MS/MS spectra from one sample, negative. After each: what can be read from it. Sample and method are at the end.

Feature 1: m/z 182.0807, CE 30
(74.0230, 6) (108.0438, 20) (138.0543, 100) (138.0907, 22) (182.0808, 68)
Tentative formulas, best first: C9H12NO3- (score 0.86, explains 92%). The first would be C9H13NO3 as [M-H]-. Under C9H12NO3-: main product ions: 138.0907 C8H12NO-, 138.0543 C7H8NO2-, 108.0438 C6H6NO-, 74.0230 C2H4NO2-. Losses from the precursor: CO2 to 138.0907. RT 3.0 min.

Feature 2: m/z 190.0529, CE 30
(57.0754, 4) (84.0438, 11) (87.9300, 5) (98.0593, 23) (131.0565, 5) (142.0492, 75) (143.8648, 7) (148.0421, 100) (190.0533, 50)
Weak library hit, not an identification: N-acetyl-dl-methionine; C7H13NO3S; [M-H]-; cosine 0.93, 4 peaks. Losses from the precursor: C2H2O to 148.0421, CH4S to 142.0492. Fragments with one fitting formula: 142.0492 C6H8NO3-. RT 3.3 min.

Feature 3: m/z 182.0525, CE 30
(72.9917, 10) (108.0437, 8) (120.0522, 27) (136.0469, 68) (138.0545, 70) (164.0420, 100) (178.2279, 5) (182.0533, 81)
Losses from the precursor: H2O to 164.0420, CH2O2 to 136.0469. Fragments with one fitting formula: 72.9917 C2HO3-. RT 4.3 min.

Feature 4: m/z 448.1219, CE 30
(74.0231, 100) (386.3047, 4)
Tentative formulas, best first: C21H22NO10- (score 0.51, explains 56%). The first would be C21H23NO10 as [M-H]-. Fragments with one fitting formula: 74.0231 C2H4NO2-. Often a marker: 74.0231 (glycinate); isomers are possible. The spectrum may be mixed. RT 4.9 min.

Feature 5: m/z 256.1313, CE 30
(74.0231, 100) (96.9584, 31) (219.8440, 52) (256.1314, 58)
Ion formula probably C16H18NO2-. RT 5.3 min.
Assigned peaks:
- m/z 74.0231 C2H4NO2-
- m/z 256.1314 precursor

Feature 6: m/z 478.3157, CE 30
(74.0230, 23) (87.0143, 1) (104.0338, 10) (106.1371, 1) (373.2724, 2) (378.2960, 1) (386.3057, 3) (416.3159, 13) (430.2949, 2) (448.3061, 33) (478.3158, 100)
Ion C27H44NO6-, likely [M-H]- of C27H45NO6; structure open. RT 5.7 min.

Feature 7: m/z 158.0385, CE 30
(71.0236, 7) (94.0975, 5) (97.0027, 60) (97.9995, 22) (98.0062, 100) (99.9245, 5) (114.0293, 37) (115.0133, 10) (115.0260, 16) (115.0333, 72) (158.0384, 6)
Ion formula probably C4H5N4O3-. The selected precursor is its M+1 isotope peak. RT 5.8 min.

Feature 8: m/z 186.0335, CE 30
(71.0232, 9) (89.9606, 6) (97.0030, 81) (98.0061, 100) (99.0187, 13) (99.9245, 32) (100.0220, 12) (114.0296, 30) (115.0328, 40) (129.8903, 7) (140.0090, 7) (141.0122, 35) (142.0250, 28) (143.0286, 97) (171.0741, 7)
Ion formula probably C5H5N4O4-. The selected precursor is its M+1 isotope peak. RT 6.0 min.

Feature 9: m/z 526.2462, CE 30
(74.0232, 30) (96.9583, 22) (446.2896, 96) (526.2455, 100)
Ion C26H40NO8S-, likely [M-H]- of C26H41NO8S; structure open. RT 6.0 min.

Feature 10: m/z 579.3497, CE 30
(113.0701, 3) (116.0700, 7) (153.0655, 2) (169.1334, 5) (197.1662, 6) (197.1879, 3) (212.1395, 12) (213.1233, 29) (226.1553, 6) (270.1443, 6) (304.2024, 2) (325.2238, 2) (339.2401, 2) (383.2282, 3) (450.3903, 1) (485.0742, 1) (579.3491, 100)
Tentatively CC(C)CC(NC(=O)C(NC(=O)C1CCCN1)C(C)C)C(=O)NCC(=O)N1CCCC1C(=O)NC(C(=O)O)C(C)C or a related isomer (C28H48N6O7, [M-H]-). Class: Polypeptides. RT 6.6 min.
Ranked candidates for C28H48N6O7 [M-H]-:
- CC(C)CC(NC(=O)C(NC(=O)C1CCCN1)C(C)C)C(=O)NCC(=O)N1CCCC1C(=O)NC(C(=O)O)C(C)C, p=0.28
- CCC(C)C(NC(=O)C(NC(=O)C1CCCN1)C(C)C)C(=O)NCC(=O)N1CCCC1C(=O)NC(C(=O)O)C(C)C (in silico), p=0.03
- something else, p=0.69
Assigned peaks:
- m/z 113.0701 C5H9N2O-
- m/z 116.0700 C5H10NO2-
- m/z 153.0655 C7H9N2O2-
- m/z 169.1334 C9H17N2O-
- m/z 213.1233 C10H17N2O3-
- m/z 304.2024 C22H26N-
- m/z 339.2401 C22H31N2O-
- m/z 579.3491 precursor

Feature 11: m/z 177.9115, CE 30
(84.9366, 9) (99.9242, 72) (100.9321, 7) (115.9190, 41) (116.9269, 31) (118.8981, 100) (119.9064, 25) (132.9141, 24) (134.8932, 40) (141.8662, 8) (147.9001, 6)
Likely inorganic or metal-containing ion. RT 7.0 min.

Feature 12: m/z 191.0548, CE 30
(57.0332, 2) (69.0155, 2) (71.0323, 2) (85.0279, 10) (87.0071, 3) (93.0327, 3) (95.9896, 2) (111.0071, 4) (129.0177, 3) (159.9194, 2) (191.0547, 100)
Likely Quinic acid, O=C(O)C1(O)CC(O)C(O)C(O)C1 (C7H12O6, [M-H]-). RT 7.0 min.
Ranked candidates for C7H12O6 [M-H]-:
- Quinic acid, O=C(O)C1(O)CC(O)C(O)C(O)C1, p=0.76
- something else, p=0.24
Assigned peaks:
- m/z 57.0332 C3H5O-
- m/z 85.0279 C4H5O2-
- m/z 87.0071 C3H3O3-
- m/z 93.0327 C6H5O-
- m/z 111.0071 C5H3O3-
- m/z 129.0177 C5H5O4-
- m/z 191.0547 precursor

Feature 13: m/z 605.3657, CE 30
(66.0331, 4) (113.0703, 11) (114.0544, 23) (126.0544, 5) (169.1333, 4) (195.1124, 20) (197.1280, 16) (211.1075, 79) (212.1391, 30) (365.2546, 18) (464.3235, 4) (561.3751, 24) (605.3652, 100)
Losses from the precursor: CO2 to 561.3751. Fragments with one fitting formula: 169.1333 C9H17N2O-, 114.0544 C5H8NO2-, 113.0703 C5H9N2O-. RT 7.2 min.

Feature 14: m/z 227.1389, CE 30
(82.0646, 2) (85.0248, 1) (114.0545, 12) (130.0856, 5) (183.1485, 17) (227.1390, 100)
Tentatively H-Ile-Pro-OH, CCC(C)C(N)C(=O)N1CCCC1C(=O)O or a related isomer (C11H20N2O3, [M-H]-). Class: Carboxylic acids and derivatives. RT 7.3 min.
Ranked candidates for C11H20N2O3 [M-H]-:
- Leucylproline, CC(C)CC(N)C(=O)N1CCCC1C(=O)O, p=0.30
- H-Ile-Pro-OH, CCC(C)C(N)C(=O)N1CCCC1C(=O)O, p=0.18
- something else, p=0.52
Assigned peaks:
- m/z 82.0646 C5H8N-
- m/z 114.0545 C5H8NO2-
- m/z 130.0856 C6H12NO2-
- m/z 183.1485 C10H19N2O-
- m/z 227.1390 precursor

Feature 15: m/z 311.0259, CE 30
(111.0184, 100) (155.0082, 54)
Ion formula probably C10H7N4O8-. RT 7.5 min.
Assigned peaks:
- m/z 111.0184 C4H3N2O2-
- m/z 155.0082 C5H3N2O4-

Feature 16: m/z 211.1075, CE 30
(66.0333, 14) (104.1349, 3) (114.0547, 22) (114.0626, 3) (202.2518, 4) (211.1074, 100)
Ion C10H15N2O3-, likely [M-H]- of C10H16N2O3; structure open. RT 8.0 min.
Ranked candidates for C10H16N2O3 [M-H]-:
- Pro-Pro, O=C(O)C1CCCN1C(=O)C1CCCN1, p=0.44
- 2-(cyclobutylcarbamoylamino)-2-cyclopropylacetic acid, O=C(NC1CCC1)NC(C(=O)O)C1CC1, p=0.05
- CCC(CO)(CO)NC(=O)C1(C#N)CC1, p=0.03
- something else, p=0.48
Assigned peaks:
- m/z 66.0333 C4H4N-
- m/z 114.0547 C5H8NO2-
- m/z 211.1074 precursor

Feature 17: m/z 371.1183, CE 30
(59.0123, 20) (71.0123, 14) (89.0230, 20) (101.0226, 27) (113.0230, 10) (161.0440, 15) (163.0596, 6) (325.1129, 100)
Ion formula C13H23O12-; adduct and structure open. RT 8.1 min.

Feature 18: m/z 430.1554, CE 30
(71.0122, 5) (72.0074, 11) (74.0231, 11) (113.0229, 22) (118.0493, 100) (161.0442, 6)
Ion formula probably C15H28NO13-. RT 8.4 min.
Assigned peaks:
- m/z 71.0122 C3H3O2-
- m/z 72.0074 C2H2NO2-
- m/z 74.0231 C2H4NO2-
- m/z 113.0229 C5H5O3-
- m/z 118.0493 C4H8NO3-
- m/z 161.0442 C6H9O5-

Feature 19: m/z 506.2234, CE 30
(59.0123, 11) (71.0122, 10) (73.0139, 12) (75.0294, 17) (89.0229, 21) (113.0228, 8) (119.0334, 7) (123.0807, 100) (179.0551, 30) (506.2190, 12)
Fragments with one fitting formula: 123.0807 C8H11O-, 113.0228 C5H5O3-, 89.0229 C3H5O3-, 71.0122 C3H3O2-, 59.0123 C2H3O2-. Often a marker: 89.0229 (lactate); isomers are possible. RT 8.4 min.

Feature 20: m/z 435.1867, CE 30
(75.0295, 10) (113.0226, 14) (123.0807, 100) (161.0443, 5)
Tentative formulas, best first: C20H27N4O7- (score 0.34, explains 80%). Fragments with one fitting formula: 123.0807 C8H11O-, 113.0226 C5H5O3-. RT 8.4 min.

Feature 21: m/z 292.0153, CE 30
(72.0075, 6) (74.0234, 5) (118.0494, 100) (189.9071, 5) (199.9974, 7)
Fragments with one fitting formula: 74.0234 C2H4NO2-, 72.0075 C2H2NO2-. RT 8.4 min.

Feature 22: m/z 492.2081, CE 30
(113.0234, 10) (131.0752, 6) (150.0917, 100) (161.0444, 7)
Fragments with one fitting formula: 150.0917 C9H12NO-, 113.0234 C5H5O3-. RT 8.7 min.

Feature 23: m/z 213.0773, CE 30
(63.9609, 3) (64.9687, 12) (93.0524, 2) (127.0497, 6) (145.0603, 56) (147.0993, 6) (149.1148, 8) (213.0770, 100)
No confident match or formula. RT 8.8 min.

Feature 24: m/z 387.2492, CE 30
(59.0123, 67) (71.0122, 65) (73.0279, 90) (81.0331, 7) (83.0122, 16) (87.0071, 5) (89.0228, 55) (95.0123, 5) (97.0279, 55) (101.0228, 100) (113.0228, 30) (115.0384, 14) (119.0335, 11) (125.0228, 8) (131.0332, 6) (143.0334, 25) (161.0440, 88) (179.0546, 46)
Fragments with one fitting formula: 115.0384 C5H7O3-, 113.0228 C5H5O3-, 101.0228 C4H5O3-, 95.0123 C5H3O2-, 89.0228 C3H5O3-, 83.0122 C4H3O2-, 73.0279 C3H5O2-, 71.0122 C3H3O2-, 59.0123 C2H3O2-. Often a marker: 113.0228 (hexuronic acid or hexose fragment), 89.0228 (lactate); isomers are possible. RT 9.0 min.

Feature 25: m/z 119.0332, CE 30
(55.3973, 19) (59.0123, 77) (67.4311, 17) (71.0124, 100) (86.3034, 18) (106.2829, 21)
Ion formula C4H7O4-; adduct and structure open. RT 9.0 min.
Assigned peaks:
- m/z 59.0123 C2H3O2-
- m/z 71.0124 C3H3O2-

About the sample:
Organism: Homo sapiens
Instrument: Thermo Q Exactive Plus Orbitrap
Study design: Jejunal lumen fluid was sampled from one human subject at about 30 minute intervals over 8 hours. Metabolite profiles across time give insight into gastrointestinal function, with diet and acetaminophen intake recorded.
Method: HILIC, negative mode
Time: time point 18
Material: jejunum lumen supernatant
Sample: factor: Time point 18
Study: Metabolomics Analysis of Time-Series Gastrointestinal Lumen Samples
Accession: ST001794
